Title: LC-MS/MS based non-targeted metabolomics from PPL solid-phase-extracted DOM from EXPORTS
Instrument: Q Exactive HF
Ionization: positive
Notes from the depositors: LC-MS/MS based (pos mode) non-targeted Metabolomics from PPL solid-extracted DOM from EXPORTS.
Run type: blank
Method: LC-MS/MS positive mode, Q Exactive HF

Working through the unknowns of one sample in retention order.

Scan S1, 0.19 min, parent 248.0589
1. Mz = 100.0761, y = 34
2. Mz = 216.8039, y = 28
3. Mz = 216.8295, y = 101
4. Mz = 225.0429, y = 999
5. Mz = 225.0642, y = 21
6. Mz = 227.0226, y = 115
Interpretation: Reads as siloxane background ion.

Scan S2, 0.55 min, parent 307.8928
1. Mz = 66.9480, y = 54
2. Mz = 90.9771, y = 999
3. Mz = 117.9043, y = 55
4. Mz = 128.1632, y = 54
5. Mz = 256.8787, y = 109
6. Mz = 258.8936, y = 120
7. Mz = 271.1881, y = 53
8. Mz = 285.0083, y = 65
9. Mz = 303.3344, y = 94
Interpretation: Reads as inorganic or metal-containing ion.

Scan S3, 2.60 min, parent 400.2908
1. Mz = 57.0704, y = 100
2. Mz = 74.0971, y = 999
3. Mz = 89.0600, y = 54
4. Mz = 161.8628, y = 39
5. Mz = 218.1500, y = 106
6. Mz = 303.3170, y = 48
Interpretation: Unknown.

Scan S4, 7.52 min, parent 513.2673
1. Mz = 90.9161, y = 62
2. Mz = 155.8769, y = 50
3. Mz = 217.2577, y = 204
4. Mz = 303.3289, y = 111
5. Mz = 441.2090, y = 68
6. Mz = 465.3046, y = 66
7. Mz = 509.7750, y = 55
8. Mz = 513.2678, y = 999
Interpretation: The ion is C24H42NaO10+. This ion alone may not settle the call.

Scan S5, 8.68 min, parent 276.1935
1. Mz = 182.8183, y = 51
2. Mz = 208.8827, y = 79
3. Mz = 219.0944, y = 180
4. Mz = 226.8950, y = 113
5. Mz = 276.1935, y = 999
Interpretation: The ion is C15H27NNaO2+. This ion alone may not settle the call.

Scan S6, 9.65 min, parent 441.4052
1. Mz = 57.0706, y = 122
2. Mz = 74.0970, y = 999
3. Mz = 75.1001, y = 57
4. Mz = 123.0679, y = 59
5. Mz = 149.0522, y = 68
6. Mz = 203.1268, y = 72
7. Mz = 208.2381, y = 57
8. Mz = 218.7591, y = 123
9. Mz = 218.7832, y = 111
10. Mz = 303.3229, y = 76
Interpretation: Tentative formulas, best first: C26H53N2O3+ (score 0.25, explains 33%).

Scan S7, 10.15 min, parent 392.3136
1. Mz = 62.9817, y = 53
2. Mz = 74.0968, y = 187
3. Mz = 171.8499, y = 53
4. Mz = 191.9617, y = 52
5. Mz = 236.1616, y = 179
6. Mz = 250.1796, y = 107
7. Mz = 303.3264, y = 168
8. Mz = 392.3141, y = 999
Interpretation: The ion is C22H43NNaO3+. This ion alone may not settle the call.

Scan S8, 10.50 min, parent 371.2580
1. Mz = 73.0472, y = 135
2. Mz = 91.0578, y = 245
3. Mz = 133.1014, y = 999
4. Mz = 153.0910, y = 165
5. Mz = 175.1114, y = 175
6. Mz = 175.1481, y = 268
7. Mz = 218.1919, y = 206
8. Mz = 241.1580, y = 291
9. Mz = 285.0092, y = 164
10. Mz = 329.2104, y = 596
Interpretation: Not annotated.

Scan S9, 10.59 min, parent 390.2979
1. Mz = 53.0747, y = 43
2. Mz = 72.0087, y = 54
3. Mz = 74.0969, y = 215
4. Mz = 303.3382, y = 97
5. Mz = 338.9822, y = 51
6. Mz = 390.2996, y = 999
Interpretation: Unknown.

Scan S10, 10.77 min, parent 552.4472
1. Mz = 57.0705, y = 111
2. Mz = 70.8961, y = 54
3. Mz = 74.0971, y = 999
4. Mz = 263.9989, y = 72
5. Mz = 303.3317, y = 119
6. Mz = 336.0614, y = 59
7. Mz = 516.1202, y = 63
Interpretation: Ion formula probably C29H62NO8+. This ion alone may not settle the call.
Fragment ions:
  m/z 57.0705 C4H9+
  m/z 74.0971 C4H12N+

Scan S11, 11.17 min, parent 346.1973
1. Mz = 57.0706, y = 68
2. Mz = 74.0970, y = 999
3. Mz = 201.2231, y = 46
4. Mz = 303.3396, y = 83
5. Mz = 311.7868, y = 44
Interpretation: Tentative formulas, best first: C15H28N3O6+ (score 0.15, explains 51%).

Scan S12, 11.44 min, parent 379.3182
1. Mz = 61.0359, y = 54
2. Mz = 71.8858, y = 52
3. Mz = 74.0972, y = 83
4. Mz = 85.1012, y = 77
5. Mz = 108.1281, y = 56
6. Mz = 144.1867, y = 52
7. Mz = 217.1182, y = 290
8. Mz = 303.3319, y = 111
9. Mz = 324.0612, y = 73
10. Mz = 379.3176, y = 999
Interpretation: Unassigned.

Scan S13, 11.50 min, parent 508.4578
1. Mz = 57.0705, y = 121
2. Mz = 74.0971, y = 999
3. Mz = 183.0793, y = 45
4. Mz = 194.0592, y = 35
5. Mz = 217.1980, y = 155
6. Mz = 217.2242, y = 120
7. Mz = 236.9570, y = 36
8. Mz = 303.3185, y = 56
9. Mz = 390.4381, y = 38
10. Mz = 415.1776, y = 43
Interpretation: Not annotated.

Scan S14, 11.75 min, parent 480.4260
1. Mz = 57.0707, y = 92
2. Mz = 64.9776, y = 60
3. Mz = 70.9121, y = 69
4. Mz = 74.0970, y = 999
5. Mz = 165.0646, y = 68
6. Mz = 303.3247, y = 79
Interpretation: Ion formula probably C26H58NO6+. Likely class: Organooxygen compounds. A better scan would help confirm this.
Fragment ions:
  m/z 57.0707 C4H9+

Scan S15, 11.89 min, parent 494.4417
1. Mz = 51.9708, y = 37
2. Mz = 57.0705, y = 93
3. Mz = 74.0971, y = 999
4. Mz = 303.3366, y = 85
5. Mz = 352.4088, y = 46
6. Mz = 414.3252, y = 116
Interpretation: No annotation.

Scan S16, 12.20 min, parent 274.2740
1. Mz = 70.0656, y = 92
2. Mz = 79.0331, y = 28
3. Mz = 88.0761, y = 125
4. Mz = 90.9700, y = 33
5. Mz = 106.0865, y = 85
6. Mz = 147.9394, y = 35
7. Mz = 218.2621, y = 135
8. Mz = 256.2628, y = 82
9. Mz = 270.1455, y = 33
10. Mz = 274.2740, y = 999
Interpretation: The ion is C16H36NO2+.

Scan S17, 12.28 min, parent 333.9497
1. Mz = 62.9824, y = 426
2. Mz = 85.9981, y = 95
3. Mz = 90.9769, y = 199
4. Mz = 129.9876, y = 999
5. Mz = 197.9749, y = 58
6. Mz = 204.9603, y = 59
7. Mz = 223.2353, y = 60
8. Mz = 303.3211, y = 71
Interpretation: Reads as inorganic or metal-containing ion.

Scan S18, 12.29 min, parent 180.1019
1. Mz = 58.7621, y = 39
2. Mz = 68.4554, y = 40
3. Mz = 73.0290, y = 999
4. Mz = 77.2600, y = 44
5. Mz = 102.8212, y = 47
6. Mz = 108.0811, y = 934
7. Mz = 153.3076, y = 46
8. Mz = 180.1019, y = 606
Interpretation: The ion is C10H14NO2+.
Fragment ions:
  m/z 73.0290 C3H5O2+
  m/z 108.0811 C7H10N+ loss of C3H4O2
  m/z 180.1019 C10H14NO2+ precursor

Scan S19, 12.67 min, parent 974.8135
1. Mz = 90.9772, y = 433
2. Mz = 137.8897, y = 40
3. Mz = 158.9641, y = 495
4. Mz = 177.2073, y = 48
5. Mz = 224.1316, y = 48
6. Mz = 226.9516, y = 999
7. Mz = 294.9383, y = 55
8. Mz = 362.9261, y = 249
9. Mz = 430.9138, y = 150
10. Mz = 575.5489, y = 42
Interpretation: Likely salt cluster ion: C14H10O24F6Na13+.

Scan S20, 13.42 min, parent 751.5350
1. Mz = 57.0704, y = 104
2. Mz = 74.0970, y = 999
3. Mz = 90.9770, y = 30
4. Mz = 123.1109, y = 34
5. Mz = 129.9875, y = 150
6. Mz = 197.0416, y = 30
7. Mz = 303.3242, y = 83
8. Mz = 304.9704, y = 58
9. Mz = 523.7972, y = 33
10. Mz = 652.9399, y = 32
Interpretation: Unassigned.

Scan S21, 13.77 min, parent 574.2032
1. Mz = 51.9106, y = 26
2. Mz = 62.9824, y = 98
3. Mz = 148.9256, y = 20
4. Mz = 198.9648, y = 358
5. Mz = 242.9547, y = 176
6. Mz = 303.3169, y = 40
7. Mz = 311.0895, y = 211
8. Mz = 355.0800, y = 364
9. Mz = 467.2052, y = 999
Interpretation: Tentative formulas, best first: C23H38NNaO12P+ (score 0.10, explains 76%).

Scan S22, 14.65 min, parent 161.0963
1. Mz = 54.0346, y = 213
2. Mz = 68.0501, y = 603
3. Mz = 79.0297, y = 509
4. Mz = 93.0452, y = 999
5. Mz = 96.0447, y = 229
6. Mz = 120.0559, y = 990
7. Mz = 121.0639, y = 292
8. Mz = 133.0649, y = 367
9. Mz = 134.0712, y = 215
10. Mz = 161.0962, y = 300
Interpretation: Ion formula probably C11H13O+. Much of the strong signal is not assigned to this ion.

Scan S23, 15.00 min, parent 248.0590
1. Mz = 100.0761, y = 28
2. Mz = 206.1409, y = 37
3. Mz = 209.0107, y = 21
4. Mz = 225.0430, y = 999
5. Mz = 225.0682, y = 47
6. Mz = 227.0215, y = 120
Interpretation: Reads as siloxane background ion.
